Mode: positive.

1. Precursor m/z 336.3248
95.0854: 250 [C7H11+]
97.1010: 189 [C7H13+]
109.1009: 245 [C8H13+]
111.1165: 106 [C8H15+]
121.1009: 138 [C9H13+]
123.1165: 172 [C9H15+]
135.1165: 116 [C10H15+]
301.2881: 469 [C22H37+ loss of H2O + NH3]
319.2985: 690 [C22H39O+ loss of NH3]
336.3249: 999 [precursor]
-> Tentatively the lipid FA 22:2 amide (C22H41NO, [M+H]+). Eluted at 1997 s.

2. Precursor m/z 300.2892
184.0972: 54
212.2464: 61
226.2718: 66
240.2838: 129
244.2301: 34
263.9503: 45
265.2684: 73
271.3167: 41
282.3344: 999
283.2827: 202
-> Best ion formula, uncertain: C18H38NO2+. Some main peaks are unassigned, so the spectrum may be mixed. Eluted at 1575 s.

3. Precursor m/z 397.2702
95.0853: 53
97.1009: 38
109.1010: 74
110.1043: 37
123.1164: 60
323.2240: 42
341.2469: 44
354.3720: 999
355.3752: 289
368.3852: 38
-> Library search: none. No confident formula. Fragments with one fitting formula: 123.1164 C9H15+, 109.1010 C8H13+, 95.0853 C7H11+. Eluted at 1841 s.

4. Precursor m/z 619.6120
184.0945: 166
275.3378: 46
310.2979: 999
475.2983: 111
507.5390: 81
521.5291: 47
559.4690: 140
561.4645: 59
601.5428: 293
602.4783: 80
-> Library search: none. Candidate ion formulas, none certain: C40H79N2O2+ (score 0.09, explains 31%). Eluted at 1820 s.

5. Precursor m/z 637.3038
147.1165: 121 [C11H15+]
239.0462: 77 [C11H12O4P+]
295.1089: 41 [C15H20O4P+]
309.2782: 110 [C20H37O2+]
310.2814: 48
337.0230: 523 [C11H15O8P2+]
393.0852: 629 [C15H23O8P2+]
469.1166: 220 [C21H27O8P2+]
525.1795: 797 [C25H35O8P2+]
581.2413: 999 [C29H43O8P2+ loss of C4H8]
-> Best ion formula, uncertain: C33H51O8P2+. Eluted at 1572 s.
Candidates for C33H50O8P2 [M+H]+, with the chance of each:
- CC(C)(C)c1ccc(OP2(=O)OCC3(CO2)COP(=O)(Oc2ccc(C(C)(C)C)cc2C(C)(C)C)OC3)c(C(C)(C)C)c1, p=28%
- other, p=72%

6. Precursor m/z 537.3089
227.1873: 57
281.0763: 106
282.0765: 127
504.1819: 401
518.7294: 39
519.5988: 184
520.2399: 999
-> Best ion formula, uncertain: C31H47NaO4P+. This ion alone may not settle the call. Some main peaks are unassigned, so the spectrum may be mixed. Eluted at 1905 s.

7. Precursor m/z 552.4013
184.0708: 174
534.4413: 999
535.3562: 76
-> Best ion formula, uncertain: C28H59NO7P+. Some main peaks are unassigned, so the spectrum may be mixed. Eluted at 1752 s.

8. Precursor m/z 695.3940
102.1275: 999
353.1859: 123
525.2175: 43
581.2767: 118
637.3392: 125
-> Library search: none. Candidate ion formulas, none certain: C32H59N2O14+ (score 0.27, explains 94%). Fragments with one fitting formula: 102.1275 C6H16N+. Eluted at 1620 s.

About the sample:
Sample origin: Homo sapiens
MS platform: LTQ Orbitrap Velos
Study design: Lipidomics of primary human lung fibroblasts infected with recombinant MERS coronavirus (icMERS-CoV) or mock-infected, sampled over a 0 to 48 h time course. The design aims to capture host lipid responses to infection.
This injection: time: 24 h; treatment: mock infection (control); method: lipidomics LC-MS/MS, HSST3 column, positive mode; material: primary lung fibroblasts
Project: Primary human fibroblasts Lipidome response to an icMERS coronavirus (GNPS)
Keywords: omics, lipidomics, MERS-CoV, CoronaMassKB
